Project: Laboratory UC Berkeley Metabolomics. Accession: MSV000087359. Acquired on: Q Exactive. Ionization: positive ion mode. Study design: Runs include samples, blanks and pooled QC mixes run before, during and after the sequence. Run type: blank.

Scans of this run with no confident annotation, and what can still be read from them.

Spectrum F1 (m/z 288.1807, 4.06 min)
(71.049,34.8) "C4H7O+"
(81.070,22.9) "C6H9+"
(85.065,22.3) "C5H9O+"
(90.977,100.0)
(93.070,26.3) "C7H9+"
(95.086,50.2) "C7H11+"
(97.065,72.2) "C6H9O+"
(99.044,37.3) "C5H7O2+"
(99.080,22.5) "C6H11O+"
(107.086,30.0) "C8H11+"
(109.101,26.9) "C8H13+"
(111.081,41.2) "C7H11O+"
(113.060,34.5) "C6H9O2+"
(121.101,25.4) "C9H13+"
(123.081,48.2) "C8H11O+"
(137.097,22.5) "C9H13O+"
(179.107,22.9) "C11H15O2+"
(220.934,30.2)
ID: Ion formula probably C14H26NO5+. Estimated probability 0.61.

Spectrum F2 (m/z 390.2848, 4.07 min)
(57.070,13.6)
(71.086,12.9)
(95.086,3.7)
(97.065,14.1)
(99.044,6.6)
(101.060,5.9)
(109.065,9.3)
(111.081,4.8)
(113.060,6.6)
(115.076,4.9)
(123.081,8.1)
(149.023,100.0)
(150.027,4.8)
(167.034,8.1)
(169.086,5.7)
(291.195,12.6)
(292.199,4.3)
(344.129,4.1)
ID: Fragments with one fitting formula: 123.081 C8H11O+, 113.060 C6H9O2+, 109.065 C7H9O+, 101.060 C5H9O2+, 99.044 C5H7O2+, 97.065 C6H9O+, 71.086 C5H11+, 57.070 C4H9+. No formula scored well. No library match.

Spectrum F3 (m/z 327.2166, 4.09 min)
(57.034,10.9) "C3H5O+"
(67.055,10.2) "C5H7+"
(81.070,10.6) "C6H9+"
(93.070,10.6) "C7H9+"
(95.086,11.6) "C7H11+"
(97.065,12.0) "C6H9O+"
(107.086,10.8) "C8H11+"
(109.065,39.9) "C7H9O+"
(123.042,14.9)
(123.081,56.4) "C8H11O+"
(125.096,11.4) "C8H13O+"
(137.058,13.0)
(149.096,66.3) "C10H13O+"
(197.079,10.2)
(217.159,14.3) "C15H21O+"
(273.185,16.0) "C18H25O2+ (loss of 3 H2O)"
(291.195,100.0) "C18H27O3+ (loss of 2 H2O)"
(292.199,21.1)
ID: C18H31O5+; most likely C18H30O5 as [M+H]+. No structure assigned. Estimated probability 0.84.

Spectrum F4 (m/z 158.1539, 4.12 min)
(57.070,10.8) "C4H9+"
(90.977,4.0)
(102.091,41.1) "C5H12NO+ (loss of C4H8)"
(103.095,2.3)
(105.073,1.9)
(106.073,2.9)
(106.076,2.4)
(106.992,3.6)
(107.070,6.5)
(125.003,3.1)
(135.101,1.2)
(158.154,100.0) "C9H20NO+ precursor"
ID: Ion formula probably C9H20NO+. This spectrum alone may not be enough to confirm it. Estimated probability 0.84.

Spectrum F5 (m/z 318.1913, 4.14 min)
(69.070,16.3) "C5H9+"
(95.086,37.6) "C7H11+"
(97.065,100.0) "C6H9O+"
(99.044,91.8) "C5H7O2+"
(99.081,18.8) "C6H11O+"
(101.060,61.0) "C5H9O2+"
(109.065,17.9) "C7H9O+"
(109.101,22.4) "C8H13+"
(111.081,14.3) "C7H11O+"
(113.060,18.2) "C6H9O2+"
(115.076,48.6) "C6H11O2+"
(121.101,19.2) "C9H13+"
(123.081,29.6) "C8H11O+"
(125.097,13.0) "C8H13O+"
(127.076,15.4) "C7H11O2+"
(137.097,26.8) "C9H13O+"
(157.086,28.6) "C8H13O3+"
(169.086,15.1) "C9H13O3+"
ID: C15H28NO6+; most likely C15H24O6 as [M+NH4]+. No structure assigned. Estimated probability 0.86.
Ranked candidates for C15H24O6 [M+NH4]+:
CC=COC1C(C2COC(C)(C)O2)OC2OC(C)(C)OC21 (11%)
not listed (89%)

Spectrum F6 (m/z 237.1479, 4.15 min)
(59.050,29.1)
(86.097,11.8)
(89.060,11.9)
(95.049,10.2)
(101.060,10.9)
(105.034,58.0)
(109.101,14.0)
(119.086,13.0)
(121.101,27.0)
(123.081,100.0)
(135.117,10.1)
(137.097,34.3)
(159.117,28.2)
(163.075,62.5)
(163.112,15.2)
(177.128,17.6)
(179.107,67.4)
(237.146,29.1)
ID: Neutral losses: C2H4O2 to 177.128. Fragments with one fitting formula: 163.112 C11H15O+, 159.117 C12H15+, 137.097 C9H13O+, 135.117 C10H15+, 123.081 C8H11O+, 121.101 C9H13+, 119.086 C9H11+, 109.101 C8H13+, 101.060 C5H9O2+, 95.049 C6H7O+, 89.060 C4H9O2+, 86.097 C5H12N+, 59.050 C3H7O+. No formula scored well. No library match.

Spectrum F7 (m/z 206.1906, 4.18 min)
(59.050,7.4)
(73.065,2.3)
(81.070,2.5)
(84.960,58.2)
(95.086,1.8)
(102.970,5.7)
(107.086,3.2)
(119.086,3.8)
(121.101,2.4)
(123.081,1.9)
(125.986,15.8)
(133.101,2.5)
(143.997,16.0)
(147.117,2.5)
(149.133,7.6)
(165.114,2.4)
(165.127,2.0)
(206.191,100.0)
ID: Fragments with one fitting formula: 149.133 C11H17+, 119.086 C9H11+, 107.086 C8H11+. No formula scored well. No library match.

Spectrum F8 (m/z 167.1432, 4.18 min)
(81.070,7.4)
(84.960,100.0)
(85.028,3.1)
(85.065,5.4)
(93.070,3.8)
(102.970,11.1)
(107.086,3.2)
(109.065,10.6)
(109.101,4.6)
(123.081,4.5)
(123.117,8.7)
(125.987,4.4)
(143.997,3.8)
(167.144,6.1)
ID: C11H19O+; most likely C11H18O as [M+H]+. No structure assigned. Some main peaks are unassigned, so the spectrum may be mixed.

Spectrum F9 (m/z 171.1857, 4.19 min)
(55.055,9.3) "C4H7+"
(69.070,11.9) "C5H9+"
(71.049,8.8)
(72.045,11.9)
(72.081,12.0) "C4H10N+ (loss of C6H13N)"
(83.086,12.1) "C6H11+ (loss of C4H12N2)"
(88.953,8.8)
(89.071,15.6)
(95.086,14.3)
(100.112,100.0) "C6H14N+ (loss of C4H9N)"
(109.101,13.7)
(111.081,18.9)
(113.107,24.8) "C6H13N2+ (loss of C4H10)"
(128.144,10.3) "C8H18N+ (loss of C2H5N)"
(130.967,8.6)
(142.147,94.9)
(148.977,8.3)
(171.186,15.8) "C10H23N2+ precursor"
ID: C10H23N2+; most likely C10H22N2 as [M+H]+. No structure assigned. Estimated probability 0.87.

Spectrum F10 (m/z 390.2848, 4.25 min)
(57.070,14.2) "C4H9+"
(71.086,14.6) "C5H11+"
(81.070,5.2) "C6H9+"
(95.086,5.9) "C7H11+"
(97.065,16.3) "C6H9O+"
(99.044,8.9) "C5H7O2+"
(101.060,5.6) "C5H9O2+"
(109.065,16.7) "C7H9O+"
(111.081,8.0) "C7H11O+"
(113.060,9.8) "C6H9O2+"
(115.076,7.3) "C6H11O2+"
(123.081,12.9) "C8H11O+"
(149.024,100.0) "C8H5O3+"
(167.034,10.1) "C8H7O4+"
(195.139,5.4) "C12H19O2+"
(273.185,4.8) "C18H25O2+"
(291.196,32.7) "C18H27O3+ (loss of C2H13NO3)"
(344.128,5.9)
ID: Ion formula probably C20H40NO6+. This spectrum alone may not be enough to confirm it. Estimated probability 0.66.

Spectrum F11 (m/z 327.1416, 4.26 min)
(81.070,39.5) "C6H9+"
(89.060,27.6) "C4H9O2+"
(95.049,25.0) "C6H7O+"
(95.086,37.9) "C7H11+"
(97.065,37.7) "C6H9O+"
(109.065,57.1) "C7H9O+"
(111.081,34.5) "C7H11O+"
(121.062,37.3) "C6H10NaO+"
(121.101,26.3) "C9H13+"
(123.042,68.6) "C5H8NaO2+"
(123.081,73.2) "C8H11O+"
(137.058,80.1) "C6H10NaO2+"
(137.097,26.5) "C9H13O+"
(149.097,31.2) "C10H13O+"
(197.079,56.4) "C8H14NaO4+"
(253.105,27.6) "C11H18NaO5+ (loss of C3H6O2)"
(273.185,32.6)
(291.196,100.0)
ID: Ion formula probably C14H24NaO7+. This spectrum alone may not be enough to confirm it. Estimated probability 0.71.

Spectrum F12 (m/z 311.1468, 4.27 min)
(95.086,30.9) "C7H11+"
(97.065,47.0) "C6H9O+"
(99.044,30.8) "C5H7O2+"
(101.060,71.1) "C5H9O2+"
(111.081,28.8) "C7H11O+"
(119.086,25.7) "C9H11+"
(121.102,26.4) "C9H13+"
(123.042,100.0) "C5H8NaO2+"
(123.081,84.3) "C8H11O+"
(137.058,39.5) "C6H10NaO2+"
(137.097,27.9) "C9H13O+"
(139.076,22.6) "C8H11O2+"
(175.112,22.3) "C12H15O+"
(181.084,22.4) "C8H14NaO3+"
(197.079,26.0) "C8H14NaO4+"
(237.110,33.2) "C11H18NaO4+ (loss of C3H6O2)"
(251.125,26.0) "C12H20NaO4+ (loss of C2H4O2)"
(311.147,60.2) "C14H24NaO6+ precursor"
ID: Ion formula probably C14H24NaO6+. Estimated probability 0.62.

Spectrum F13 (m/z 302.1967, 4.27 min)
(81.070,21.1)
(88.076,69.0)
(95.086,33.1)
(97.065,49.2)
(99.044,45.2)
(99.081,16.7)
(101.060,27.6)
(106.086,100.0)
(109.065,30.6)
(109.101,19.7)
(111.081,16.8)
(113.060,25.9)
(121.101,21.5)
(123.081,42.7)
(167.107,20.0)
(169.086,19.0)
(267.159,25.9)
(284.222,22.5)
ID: Neutral losses: H2O + NH3 to 267.159. Ranked ion formulas (unconfirmed): C15H28NO5+, score 0.57. Assuming C15H28NO5+: main product ions: 267.159 C15H23O4+, 169.086 C9H13O3+, 167.107 C10H15O2+, 123.081 C8H11O+, 121.101 C9H13+, 113.060 C6H9O2+, 111.081 C7H11O+, 109.101 C8H13+, 109.065 C7H9O+, 106.086 C4H12NO2+, 101.060 C5H9O2+, 99.081 C6H11O+, 99.044 C5H7O2+, 97.065 C6H9O+, 95.086 C7H11+, 88.076 C4H10NO+, 81.070 C6H9+. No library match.

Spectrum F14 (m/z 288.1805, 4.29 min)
(71.049,29.7) "C4H7O+"
(81.070,28.7) "C6H9+"
(90.977,100.0)
(95.086,40.6) "C7H11+"
(97.065,65.1) "C6H9O+"
(99.044,36.7) "C5H7O2+"
(99.080,27.7) "C6H11O+"
(107.086,35.2) "C8H11+"
(109.101,35.7) "C8H13+"
(111.081,50.5) "C7H11O+"
(113.060,32.4) "C6H9O2+"
(121.101,29.6) "C9H13+"
(123.081,39.9) "C8H11O+"
(137.097,26.9) "C9H13O+"
(153.091,33.5) "C9H13O2+"
(179.107,32.1) "C11H15O2+"
(183.175,44.0) "C12H23O+"
(220.935,28.8)
ID: Ion formula probably C14H26NO5+. Estimated probability 0.59.

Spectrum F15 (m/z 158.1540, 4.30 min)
(57.070,9.5) "C4H9+"
(90.977,3.6)
(102.091,42.4) "C5H12NO+ (loss of C4H8)"
(103.095,2.5)
(105.073,2.3)
(106.073,2.2)
(106.077,2.3)
(106.992,2.4)
(107.070,6.2)
(125.003,1.7)
(135.101,1.5)
(158.154,100.0) "C9H20NO+ precursor"
ID: Ion formula probably C9H20NO+. This spectrum alone may not be enough to confirm it. Estimated probability 0.84.

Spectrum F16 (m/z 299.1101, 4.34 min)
(57.070,12.7) "C4H9+"
(87.044,12.3) "C4H7O2+"
(89.060,62.9) "C4H9O2+"
(95.086,13.6) "C7H11+"
(97.065,26.9) "C6H9O+"
(99.044,17.9) "C5H7O2+"
(109.065,16.9) "C7H9O+"
(109.101,13.4) "C8H13+"
(111.044,11.6) "C6H7O2+"
(113.060,13.8) "C6H9O2+"
(123.081,61.8) "C8H11O+"
(133.086,24.8) "C6H13O3+"
(137.096,14.3) "C9H13O+"
(199.073,11.2)
(237.148,11.9)
(283.154,15.5)
(283.175,19.5)
(299.110,100.0) "C12H20NaO7+ precursor"
ID: Ion formula probably C12H20NaO7+. This spectrum alone may not be enough to confirm it. Estimated probability 0.63.
Ranked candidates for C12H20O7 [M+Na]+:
Triethyl citrate, CCOC(=O)CC(O)(CC(=O)OCC)C(=O)OCC (44%)
not listed (56%)

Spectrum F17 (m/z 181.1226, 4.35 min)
(69.070,3.5)
(72.937,3.9)
(81.070,9.1) "C6H9+"
(85.028,4.0)
(93.070,4.2) "C7H9+ (loss of C4H8O2)"
(95.086,9.9) "C7H11+ (loss of C4H6O2)"
(107.086,6.0) "C8H11+ (loss of C3H6O2)"
(112.967,7.0)
(113.964,28.5)
(121.101,9.4) "C9H13+ (loss of C2H4O2)"
(123.081,100.0) "C8H11O+ (loss of C3H6O)"
(123.117,4.6) "C9H15+ (loss of C2H2O2)"
(124.084,10.1)
(131.975,6.4)
(141.959,7.8)
(159.969,4.0)
(165.127,3.3)
(181.123,10.3) "C11H17O2+ precursor"
ID: Ion formula probably C11H17O2+. Possibly formed in the source. Estimated probability 0.74.

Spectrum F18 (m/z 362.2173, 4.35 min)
(67.055,10.0) "C5H7+"
(71.050,12.6) "C4H7O+"
(74.097,10.7)
(85.065,9.8) "C5H9O+"
(89.060,9.8) "C4H9O2+"
(90.977,100.0)
(95.086,28.9) "C7H11+"
(97.065,36.1) "C6H9O+"
(99.044,22.4) "C5H7O2+"
(99.081,10.3) "C6H11O+"
(101.060,20.7) "C5H9O2+"
(109.065,11.0) "C7H9O+"
(111.081,14.2) "C7H11O+"
(113.060,33.6) "C6H9O2+"
(123.081,22.2) "C8H11O+"
(158.964,47.8)
(226.952,11.0)
(291.195,18.6)
ID: C17H32NO7+; most likely C17H28O7 as [M+NH4]+. No structure assigned. Estimated probability 0.73.

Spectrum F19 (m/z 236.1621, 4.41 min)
(95.086,13.1) "C7H11+"
(107.086,12.0) "C8H11+"
(109.101,9.0) "C8H13+"
(111.044,8.3) "C6H7O2+"
(119.086,16.6) "C9H11+"
(121.101,13.5) "C9H13+"
(123.081,20.7) "C8H11O+"
(125.096,6.3) "C8H13O+"
(133.102,8.3) "C10H13+"
(135.117,12.3) "C10H15+"
(137.096,34.7) "C9H13O+ (loss of C3H10NNaO)"
(159.117,33.4) "C12H15+ (loss of H8NNaO2)"
(161.096,8.7)
(177.128,18.4) "C12H17O+ (loss of H6NNaO)"
(179.107,78.2)
(218.190,8.7)
(219.138,7.4)
(236.162,100.0) "C12H23NNaO2+ precursor"
ID: Ion formula probably C12H23NNaO2+. This ion alone may not settle the call. Estimated probability 0.87.

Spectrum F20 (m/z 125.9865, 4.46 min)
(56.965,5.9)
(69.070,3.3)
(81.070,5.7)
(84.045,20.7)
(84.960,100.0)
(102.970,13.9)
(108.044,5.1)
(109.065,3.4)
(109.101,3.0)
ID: Likely calcium adduct ion: CaC3H4NO2+. Estimated probability 0.65.

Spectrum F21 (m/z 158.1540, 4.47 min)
(57.070,10.2) "C4H9+"
(90.977,2.8)
(102.091,40.9) "C5H12NO+ (loss of C4H8)"
(103.095,2.5)
(105.073,1.8)
(106.073,2.2)
(106.077,2.0)
(106.992,1.5)
(107.070,5.2)
(125.003,1.5)
(135.101,1.4)
(158.154,100.0) "C9H20NO+ precursor"
ID: Ion formula probably C9H20NO+. This spectrum alone may not be enough to confirm it. Estimated probability 0.84.

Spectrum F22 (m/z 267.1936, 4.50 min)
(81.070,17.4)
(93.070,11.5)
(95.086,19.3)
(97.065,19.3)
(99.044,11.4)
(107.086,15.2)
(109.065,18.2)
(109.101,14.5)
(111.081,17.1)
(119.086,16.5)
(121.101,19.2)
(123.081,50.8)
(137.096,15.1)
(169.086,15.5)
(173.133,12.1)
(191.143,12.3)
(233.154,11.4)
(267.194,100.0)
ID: Fragments with one fitting formula: 111.081 C7H11O+, 97.065 C6H9O+, 95.086 C7H11+. No formula scored well. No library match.

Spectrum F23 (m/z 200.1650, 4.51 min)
(67.055,39.4) "C5H7+"
(69.070,22.6) "C5H9+"
(71.049,24.1) "C4H7O+"
(81.070,95.7) "C6H9+"
(83.086,13.2) "C6H11+"
(85.065,45.9) "C5H9O+"
(95.086,93.4) "C7H11+"
(119.086,14.5) "C9H11+ (loss of C2H11NO2)"
(121.101,12.7) "C9H13+ (loss of C2H9NO2)"
(123.117,30.1) "C9H15+ (loss of C2H7NO2)"
(128.144,100.0)
(137.133,14.3) "C10H17+ (loss of CH5NO2)"
(141.139,15.3)
(147.117,43.0) "C11H15+ (loss of 2 H2O + NH3)"
(158.154,29.4) "C9H20NO+ (loss of C2H2O)"
(165.128,33.7) "C11H17O+ (loss of H2O + NH3)"
(170.178,15.9)
(183.138,15.0) "C11H19O2+ (loss of NH3)"
ID: Ion formula probably C11H22NO2+. This scan alone may not settle the call. Estimated probability 0.73.

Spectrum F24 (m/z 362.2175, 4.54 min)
(67.055,14.5) "C5H7+"
(71.049,11.9) "C4H7O+"
(90.977,100.0)
(93.070,10.9) "C7H9+"
(95.049,11.9) "C6H7O+"
(95.086,27.4) "C7H11+"
(97.065,42.0) "C6H9O+"
(99.044,42.9) "C5H7O2+"
(101.060,25.0) "C5H9O2+"
(109.065,10.9) "C7H9O+"
(111.081,15.6) "C7H11O+"
(113.060,39.1) "C6H9O2+"
(115.075,10.8) "C6H11O2+"
(123.081,18.6) "C8H11O+"
(158.964,44.6)
(215.128,11.2) "C11H19O4+"
(226.951,14.9)
(327.180,14.3) "C17H27O6+ (loss of H2O + NH3)"
ID: C17H32NO7+; most likely C17H28O7 as [M+NH4]+. No structure assigned. Estimated probability 0.73.

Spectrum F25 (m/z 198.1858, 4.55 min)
(57.070,12.1) "C4H9+"
(67.055,14.2) "C5H7+"
(69.070,16.5) "C5H9+"
(81.070,32.6) "C6H9+"
(83.086,16.5) "C6H11+"
(85.065,14.4) "C5H9O+"
(95.086,31.9) "C7H11+"
(102.091,12.9)
(106.992,15.0)
(121.101,18.7) "C9H13+ (loss of C3H11NO)"
(123.081,13.5)
(125.003,15.9)
(141.139,46.9)
(158.003,11.2)
(158.154,100.0) "C9H20NO+ (loss of C3H4)"
(163.148,11.5) "C12H19+ (loss of H2O + NH3)"
(170.178,58.1)
(198.186,89.1) "C12H24NO+ precursor"
ID: Ion formula probably C12H24NO+. This scan alone may not settle the call. Estimated probability 0.73.
